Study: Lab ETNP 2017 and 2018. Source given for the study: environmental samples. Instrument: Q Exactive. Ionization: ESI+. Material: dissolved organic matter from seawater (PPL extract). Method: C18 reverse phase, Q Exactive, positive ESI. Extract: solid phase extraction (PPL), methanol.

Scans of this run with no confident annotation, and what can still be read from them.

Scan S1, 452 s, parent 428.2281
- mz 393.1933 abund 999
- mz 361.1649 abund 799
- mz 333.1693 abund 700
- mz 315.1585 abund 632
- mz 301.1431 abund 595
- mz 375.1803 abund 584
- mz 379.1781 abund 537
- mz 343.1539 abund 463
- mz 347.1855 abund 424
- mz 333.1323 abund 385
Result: Ion C21H34NO8+, likely [M+NH4]+ of C21H30O8; structure open.
Peaks:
375.1803 C21H27O6+ (loss of 2 H2O + NH3)
361.1649 C20H25O6+ (loss of CH9NO2)
347.1855 C20H27O5+ (loss of CH7NO3)
343.1539 C20H23O5+ (loss of CH11NO3)
333.1693 C19H25O5+ (loss of C2H9NO3)
333.1323 C18H21O6+ (loss of C3H13NO2)
315.1585 C19H23O4+
301.1431 C18H21O4+

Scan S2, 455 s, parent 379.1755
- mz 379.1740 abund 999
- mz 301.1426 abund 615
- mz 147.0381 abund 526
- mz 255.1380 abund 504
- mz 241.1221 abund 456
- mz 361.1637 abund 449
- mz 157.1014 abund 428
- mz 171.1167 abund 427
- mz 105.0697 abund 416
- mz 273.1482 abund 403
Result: Ion C20H27O7+, likely [M+H]+ of C20H26O7; structure open.
Peaks:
379.1740 C20H27O7+ precursor
361.1637 C20H25O6+ (loss of H2O)
301.1426 C18H21O4+ (loss of C2H6O3)
273.1482 C17H21O3+
255.1380 C17H19O2+
241.1221 C16H17O2+
171.1167 C13H15+
157.1014 C12H13+
105.0697 C8H9+

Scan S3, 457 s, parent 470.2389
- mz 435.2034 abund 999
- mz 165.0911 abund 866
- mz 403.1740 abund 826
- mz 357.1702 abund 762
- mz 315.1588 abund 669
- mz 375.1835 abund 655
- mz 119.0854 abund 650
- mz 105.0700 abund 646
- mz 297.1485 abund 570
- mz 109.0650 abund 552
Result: Ion C23H36NO9+, likely [M+NH4]+ of C23H32O9; structure open.
Peaks:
403.1740 C22H27O7+ (loss of CH9NO2)
357.1702 C21H25O5+
165.0911 C10H13O2+
119.0854 C9H11+
109.0650 C7H9O+
105.0700 C8H9+

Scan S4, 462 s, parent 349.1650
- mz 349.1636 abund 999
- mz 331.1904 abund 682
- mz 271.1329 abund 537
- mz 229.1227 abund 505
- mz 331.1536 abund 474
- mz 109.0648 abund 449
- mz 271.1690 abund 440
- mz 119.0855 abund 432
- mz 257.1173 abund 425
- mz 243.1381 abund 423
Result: Composition C19H25O6+; not identified further.
Peaks:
349.1636 C19H25O6+ precursor
331.1536 C19H23O5+ (loss of H2O)
271.1690 C18H23O2+ (loss of CH2O4)
271.1329 C17H19O3+ (loss of C2H6O3)
257.1173 C16H17O3+ (loss of C3H8O3)
243.1381 C16H19O2+
229.1227 C15H17O2+
119.0855 C9H11+
109.0648 C7H9O+

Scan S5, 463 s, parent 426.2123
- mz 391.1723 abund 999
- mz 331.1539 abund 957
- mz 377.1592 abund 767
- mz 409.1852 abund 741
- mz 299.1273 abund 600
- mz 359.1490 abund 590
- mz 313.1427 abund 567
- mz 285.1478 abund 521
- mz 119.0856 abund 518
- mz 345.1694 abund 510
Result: Ion C21H32NO8+, likely [M+NH4]+ of C21H28O8; structure open.
Peaks:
409.1852 C21H29O8+ (loss of NH3)
377.1592 C20H25O7+ (loss of CH7NO)
359.1490 C20H23O6+ (loss of CH9NO2)
345.1694 C20H25O5+ (loss of CH7NO3)
331.1539 C19H23O5+ (loss of C2H9NO3)
313.1427 C19H21O4+
299.1273 C18H19O4+
285.1478 C18H21O3+
119.0856 C9H11+

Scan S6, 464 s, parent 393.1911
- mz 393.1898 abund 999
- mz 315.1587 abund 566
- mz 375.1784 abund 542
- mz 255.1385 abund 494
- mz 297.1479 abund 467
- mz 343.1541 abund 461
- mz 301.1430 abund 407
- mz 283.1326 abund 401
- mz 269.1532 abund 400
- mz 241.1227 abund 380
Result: Ion C21H29O7+, likely [M+H]+ of C21H28O7; structure open.
Peaks:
393.1898 C21H29O7+ precursor
343.1541 C20H23O5+ (loss of CH6O2)
315.1587 C19H23O4+ (loss of C2H6O3)
301.1430 C18H21O4+ (loss of C3H8O3)
297.1479 C19H21O3+ (loss of C2H8O4)
283.1326 C18H19O3+
269.1532 C18H21O2+
255.1385 C17H19O2+
241.1227 C16H17O2+

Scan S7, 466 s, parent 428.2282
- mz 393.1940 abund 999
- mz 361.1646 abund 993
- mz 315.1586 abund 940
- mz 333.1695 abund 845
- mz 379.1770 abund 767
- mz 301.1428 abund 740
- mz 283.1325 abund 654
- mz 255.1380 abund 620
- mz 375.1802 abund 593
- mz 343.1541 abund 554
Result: Ion C21H34NO8+, likely [M+NH4]+ of C21H30O8; structure open.
Peaks:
375.1802 C21H27O6+ (loss of 2 H2O + NH3)
361.1646 C20H25O6+ (loss of CH9NO2)
343.1541 C20H23O5+ (loss of CH11NO3)
333.1695 C19H25O5+ (loss of C2H9NO3)
315.1586 C19H23O4+
301.1428 C18H21O4+
283.1325 C18H19O3+

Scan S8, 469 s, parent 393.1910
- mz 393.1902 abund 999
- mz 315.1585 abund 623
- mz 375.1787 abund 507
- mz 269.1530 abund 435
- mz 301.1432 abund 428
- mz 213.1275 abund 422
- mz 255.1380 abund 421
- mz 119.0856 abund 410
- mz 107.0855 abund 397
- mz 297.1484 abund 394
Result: Ion C21H29O7+, likely [M+H]+ of C21H28O7; structure open.
Peaks:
393.1902 C21H29O7+ precursor
315.1585 C19H23O4+ (loss of C2H6O3)
301.1432 C18H21O4+ (loss of C3H8O3)
297.1484 C19H21O3+ (loss of C2H8O4)
269.1530 C18H21O2+
255.1380 C17H19O2+
213.1275 C15H17O+
119.0856 C9H11+
107.0855 C8H11+

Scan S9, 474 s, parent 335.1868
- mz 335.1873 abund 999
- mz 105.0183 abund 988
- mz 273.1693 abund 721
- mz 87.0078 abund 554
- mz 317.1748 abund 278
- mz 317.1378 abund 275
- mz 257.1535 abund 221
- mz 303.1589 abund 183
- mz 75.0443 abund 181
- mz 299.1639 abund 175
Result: Ion formula probably C19H27O5+.
Peaks:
335.1873 C19H27O5+ precursor
317.1748 C19H25O4+ (loss of H2O)
303.1589 C18H23O4+ (loss of CH4O)
299.1639 C19H23O3+ (loss of 2 H2O)
257.1535 C17H21O2+ (loss of C2H6O3)
105.0183 C3H5O4+
87.0078 C3H3O3+
75.0443 C3H7O2+

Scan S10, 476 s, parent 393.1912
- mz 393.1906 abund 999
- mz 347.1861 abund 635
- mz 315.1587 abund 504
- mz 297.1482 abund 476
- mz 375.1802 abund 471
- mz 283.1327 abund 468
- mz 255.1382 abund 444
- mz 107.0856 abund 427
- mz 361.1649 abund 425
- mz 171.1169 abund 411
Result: Ion C21H29O7+, likely [M+H]+ of C21H28O7; structure open.
Peaks:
393.1906 C21H29O7+ precursor
375.1802 C21H27O6+ (loss of H2O)
361.1649 C20H25O6+ (loss of CH4O)
347.1861 C20H27O5+ (loss of CH2O2)
315.1587 C19H23O4+ (loss of C2H6O3)
297.1482 C19H21O3+ (loss of C2H8O4)
283.1327 C18H19O3+
255.1382 C17H19O2+
171.1169 C13H15+
107.0856 C8H11+

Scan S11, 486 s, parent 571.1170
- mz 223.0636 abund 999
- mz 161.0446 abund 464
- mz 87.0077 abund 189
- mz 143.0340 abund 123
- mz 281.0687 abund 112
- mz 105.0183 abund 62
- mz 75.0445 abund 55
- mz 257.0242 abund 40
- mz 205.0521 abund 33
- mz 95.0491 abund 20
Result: Reads as siloxane background ion. A better scan would help confirm this.

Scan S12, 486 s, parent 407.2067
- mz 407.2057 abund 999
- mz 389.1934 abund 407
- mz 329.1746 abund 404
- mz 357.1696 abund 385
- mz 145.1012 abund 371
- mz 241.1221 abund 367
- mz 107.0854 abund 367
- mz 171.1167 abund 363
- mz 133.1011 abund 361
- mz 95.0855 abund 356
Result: Ion C22H31O7+, likely [M+H]+ of C22H30O7; structure open.
Peaks:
407.2057 C22H31O7+ precursor
357.1696 C21H25O5+ (loss of CH6O2)
329.1746 C20H25O4+ (loss of C2H6O3)
241.1221 C16H17O2+
171.1167 C13H15+
145.1012 C11H13+
133.1011 C10H13+
107.0854 C8H11+
95.0855 C7H11+

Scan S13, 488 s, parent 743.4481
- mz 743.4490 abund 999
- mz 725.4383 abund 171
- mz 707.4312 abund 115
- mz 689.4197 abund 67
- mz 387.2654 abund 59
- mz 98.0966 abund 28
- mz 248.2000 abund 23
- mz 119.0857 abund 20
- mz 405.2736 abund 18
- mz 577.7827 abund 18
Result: Mass differences fit H2O to 725.4383. Low-mass fragments fit 119.0857 C9H11+, 98.0966 C6H12N+.

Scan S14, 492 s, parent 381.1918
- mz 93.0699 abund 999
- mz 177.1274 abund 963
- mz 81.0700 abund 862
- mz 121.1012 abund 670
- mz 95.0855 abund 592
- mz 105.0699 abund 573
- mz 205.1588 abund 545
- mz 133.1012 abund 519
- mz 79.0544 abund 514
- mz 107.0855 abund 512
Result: Ion formula probably C20H29O7+.
Peaks:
205.1588 C14H21O+
177.1274 C12H17O+
133.1012 C10H13+
121.1012 C9H13+
107.0855 C8H11+
105.0699 C8H9+
95.0855 C7H11+
93.0699 C7H9+
81.0700 C6H9+
79.0544 C6H7+

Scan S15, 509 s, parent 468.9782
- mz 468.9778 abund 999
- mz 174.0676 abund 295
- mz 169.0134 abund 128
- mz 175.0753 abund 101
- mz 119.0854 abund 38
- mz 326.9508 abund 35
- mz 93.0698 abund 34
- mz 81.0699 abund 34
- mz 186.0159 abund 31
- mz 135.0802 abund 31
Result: Low-mass fragments fit 135.0802 C9H11O+, 119.0854 C9H11+, 93.0698 C7H9+, 81.0699 C6H9+.

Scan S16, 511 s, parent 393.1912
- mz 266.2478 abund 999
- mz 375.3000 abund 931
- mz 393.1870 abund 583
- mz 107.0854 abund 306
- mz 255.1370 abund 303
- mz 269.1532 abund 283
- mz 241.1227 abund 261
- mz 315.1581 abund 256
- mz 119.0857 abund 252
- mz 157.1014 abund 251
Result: Ion C21H29O7+, likely [M+H]+ of C21H28O7; structure open. A better scan would help confirm this.
Peaks:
393.1870 C21H29O7+ precursor
315.1581 C19H23O4+ (loss of C2H6O3)
269.1532 C18H21O2+
255.1370 C17H19O2+
241.1227 C16H17O2+
157.1014 C12H13+
119.0857 C9H11+
107.0854 C8H11+

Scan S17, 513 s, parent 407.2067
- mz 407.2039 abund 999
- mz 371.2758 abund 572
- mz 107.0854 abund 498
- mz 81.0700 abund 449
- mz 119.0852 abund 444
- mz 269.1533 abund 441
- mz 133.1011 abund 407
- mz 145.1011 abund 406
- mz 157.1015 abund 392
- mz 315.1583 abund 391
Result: Ion C22H31O7+, likely [M+H]+ of C22H30O7; structure open.
Peaks:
407.2039 C22H31O7+ precursor
315.1583 C19H23O4+ (loss of C3H8O3)
269.1533 C18H21O2+
157.1015 C12H13+
145.1011 C11H13+
133.1011 C10H13+
119.0852 C9H11+
107.0854 C8H11+
81.0700 C6H9+

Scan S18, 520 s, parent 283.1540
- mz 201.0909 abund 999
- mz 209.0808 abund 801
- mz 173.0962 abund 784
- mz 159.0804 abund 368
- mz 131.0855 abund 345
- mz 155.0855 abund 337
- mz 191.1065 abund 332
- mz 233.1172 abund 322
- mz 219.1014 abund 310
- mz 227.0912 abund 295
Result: Ion C15H23O5+, likely [M+H]+ of C15H22O5; structure open.
Peaks:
233.1172 C14H17O3+ (loss of CH6O2)
227.0912 C11H15O5+ (loss of C4H8)
219.1014 C13H15O3+ (loss of C2H8O2)
209.0808 C11H13O4+ (loss of C4H10O)
201.0909 C13H13O2+ (loss of C2H10O3)
191.1065 C12H15O2+ (loss of C3H8O3)
173.0962 C12H13O+
155.0855 C12H11+
131.0855 C10H11+

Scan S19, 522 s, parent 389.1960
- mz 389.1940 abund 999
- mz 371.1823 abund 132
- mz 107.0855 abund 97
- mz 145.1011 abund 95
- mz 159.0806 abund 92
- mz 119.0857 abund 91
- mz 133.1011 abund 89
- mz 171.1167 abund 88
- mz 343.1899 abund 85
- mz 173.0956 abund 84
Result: Ion C22H29O6+, likely [M+H]+ of C22H28O6; structure open.
Peaks:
389.1940 C22H29O6+ precursor
343.1899 C21H27O4+ (loss of CH2O2)
173.0956 C12H13O+
171.1167 C13H15+
159.0806 C11H11O+
145.1011 C11H13+
133.1011 C10H13+
119.0857 C9H11+
107.0855 C8H11+

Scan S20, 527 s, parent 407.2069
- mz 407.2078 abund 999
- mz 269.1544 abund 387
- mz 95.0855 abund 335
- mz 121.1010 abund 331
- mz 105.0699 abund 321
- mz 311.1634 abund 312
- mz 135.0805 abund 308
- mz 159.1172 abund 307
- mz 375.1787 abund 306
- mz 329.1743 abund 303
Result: Ion C22H31O7+, likely [M+H]+ of C22H30O7; structure open. A better scan would help confirm this.
Peaks:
407.2078 C22H31O7+ precursor
329.1743 C20H25O4+ (loss of C2H6O3)
311.1634 C20H23O3+ (loss of C2H8O4)
269.1544 C18H21O2+
159.1172 C12H15+
135.0805 C9H11O+
121.1010 C9H13+
105.0699 C8H9+
95.0855 C7H11+

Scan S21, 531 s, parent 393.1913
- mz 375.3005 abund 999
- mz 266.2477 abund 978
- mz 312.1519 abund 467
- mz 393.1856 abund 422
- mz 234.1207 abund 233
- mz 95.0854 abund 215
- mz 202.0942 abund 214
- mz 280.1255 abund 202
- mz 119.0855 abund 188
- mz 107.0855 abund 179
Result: Ion formula probably C21H29O7+.
Peaks:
119.0855 C9H11+
107.0855 C8H11+
95.0854 C7H11+

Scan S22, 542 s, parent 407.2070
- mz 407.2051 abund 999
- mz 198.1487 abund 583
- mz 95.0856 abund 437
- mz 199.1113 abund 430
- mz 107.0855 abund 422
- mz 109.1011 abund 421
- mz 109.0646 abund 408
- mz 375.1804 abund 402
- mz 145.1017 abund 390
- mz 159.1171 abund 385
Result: Ion C22H31O7+, likely [M+H]+ of C22H30O7; structure open.
Peaks:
407.2051 C22H31O7+ precursor
375.1804 C21H27O6+ (loss of CH4O)
199.1113 C14H15O+
159.1171 C12H15+
145.1017 C11H13+
109.1011 C8H13+
109.0646 C7H9O+
107.0855 C8H11+
95.0856 C7H11+

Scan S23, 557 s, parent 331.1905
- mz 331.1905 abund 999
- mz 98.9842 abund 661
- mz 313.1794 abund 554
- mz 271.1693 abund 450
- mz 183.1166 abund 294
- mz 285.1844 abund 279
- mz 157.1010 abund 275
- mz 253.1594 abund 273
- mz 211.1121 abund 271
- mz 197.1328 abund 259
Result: Composition C20H27O4+; not identified further.
Peaks:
331.1905 C20H27O4+ precursor
313.1794 C20H25O3+ (loss of H2O)
285.1844 C19H25O2+ (loss of CH2O2)
271.1693 C18H23O2+ (loss of C2H4O2)
253.1594 C18H21O+ (loss of C2H6O3)
211.1121 C15H15O+
197.1328 C15H17+
183.1166 C14H15+
157.1010 C12H13+

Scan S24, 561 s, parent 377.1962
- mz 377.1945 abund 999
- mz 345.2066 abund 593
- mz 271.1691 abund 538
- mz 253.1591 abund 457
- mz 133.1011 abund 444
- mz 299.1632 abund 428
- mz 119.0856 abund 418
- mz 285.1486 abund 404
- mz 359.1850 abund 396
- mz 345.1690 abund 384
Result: Composition C21H29O6+; not identified further. A better scan would help confirm this.
Peaks:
377.1945 C21H29O6+ precursor
359.1850 C21H27O5+ (loss of H2O)
345.1690 C20H25O5+ (loss of CH4O)
299.1632 C19H23O3+ (loss of C2H6O3)
285.1486 C18H21O3+ (loss of C3H8O3)
271.1691 C18H23O2+
253.1591 C18H21O+
133.1011 C10H13+
119.0856 C9H11+

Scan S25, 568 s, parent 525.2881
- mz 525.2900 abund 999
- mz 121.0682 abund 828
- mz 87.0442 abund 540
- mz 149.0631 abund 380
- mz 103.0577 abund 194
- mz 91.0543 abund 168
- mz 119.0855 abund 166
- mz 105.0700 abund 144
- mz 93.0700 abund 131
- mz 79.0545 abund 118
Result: Tentative formulas, best first: C28H45O7S+ (score 0.83, explains 100%). Top candidate: [M+H]+ of C28H44O7S. If C28H45O7S+: fragment formulas: 149.0631 C6H13O2S+, 121.0682 C5H13OS+, 119.0855 C9H11+, 105.0700 C8H9+, 103.0577 C5H11S+, 93.0700 C7H9+, 91.0543 C7H7+, 87.0442 C4H7O2+, 79.0545 C6H7+.

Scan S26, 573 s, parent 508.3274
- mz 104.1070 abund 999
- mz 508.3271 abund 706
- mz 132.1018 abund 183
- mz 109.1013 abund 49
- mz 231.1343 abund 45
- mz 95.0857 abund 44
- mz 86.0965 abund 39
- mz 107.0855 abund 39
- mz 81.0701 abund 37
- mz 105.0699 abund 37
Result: Ion formula probably C28H46NO7+. This ion alone may not settle the call.
Peaks:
508.3271 C28H46NO7+ precursor
132.1018 C6H14NO2+
109.1013 C8H13+
104.1070 C5H14NO+
95.0857 C7H11+

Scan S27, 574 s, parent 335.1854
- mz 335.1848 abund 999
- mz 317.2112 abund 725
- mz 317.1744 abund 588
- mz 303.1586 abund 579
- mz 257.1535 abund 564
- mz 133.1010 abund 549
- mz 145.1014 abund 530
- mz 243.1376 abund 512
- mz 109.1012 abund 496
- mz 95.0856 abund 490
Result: Composition C19H27O5+; not identified further.
Peaks:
335.1848 C19H27O5+ precursor
317.1744 C19H25O4+ (loss of H2O)
303.1586 C18H23O4+ (loss of CH4O)
257.1535 C17H21O2+ (loss of C2H6O3)
243.1376 C16H19O2+ (loss of C3H8O3)
145.1014 C11H13+
133.1010 C10H13+
109.1012 C8H13+
95.0856 C7H11+

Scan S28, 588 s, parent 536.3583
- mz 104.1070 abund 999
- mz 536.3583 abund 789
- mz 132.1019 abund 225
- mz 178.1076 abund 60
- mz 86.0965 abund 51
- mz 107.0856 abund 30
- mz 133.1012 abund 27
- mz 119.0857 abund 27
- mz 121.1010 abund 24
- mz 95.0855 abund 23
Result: [M+H]+ of C30H49NO7; probably LDGCC 20:5, CCC=CCC=CCC=CCC=CCC=CCCCC(=O)OCC(O)COC(OCC[N+](C)(C)C)C(=O)[O-] or a near isomer. A better scan would help confirm this.
Peaks:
536.3583 C30H50NO7+ precursor
178.1076 C7H16NO4+
132.1019 C6H14NO2+
104.1070 C5H14NO+
86.0965 C5H12N+

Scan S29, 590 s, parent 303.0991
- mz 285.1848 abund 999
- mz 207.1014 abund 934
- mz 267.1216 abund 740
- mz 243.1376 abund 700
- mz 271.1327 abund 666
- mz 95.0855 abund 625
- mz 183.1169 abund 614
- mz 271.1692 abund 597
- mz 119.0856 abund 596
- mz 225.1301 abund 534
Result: Ion C15H20KO4+, likely [M+K]+ of C15H20O4; structure open.
Peaks:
207.1014 C12H15O3+ (loss of C3H5KO)
183.1169 C14H15+
119.0856 C9H11+
95.0855 C7H11+

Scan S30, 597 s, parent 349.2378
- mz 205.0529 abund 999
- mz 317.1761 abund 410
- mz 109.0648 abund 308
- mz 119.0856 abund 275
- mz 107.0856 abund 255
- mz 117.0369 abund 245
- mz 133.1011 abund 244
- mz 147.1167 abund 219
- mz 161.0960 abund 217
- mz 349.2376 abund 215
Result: Ion formula probably C21H33O4+.
Peaks:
349.2376 C21H33O4+ precursor
161.0960 C11H13O+
147.1167 C11H15+
133.1011 C10H13+
119.0856 C9H11+
109.0648 C7H9O+
107.0856 C8H11+
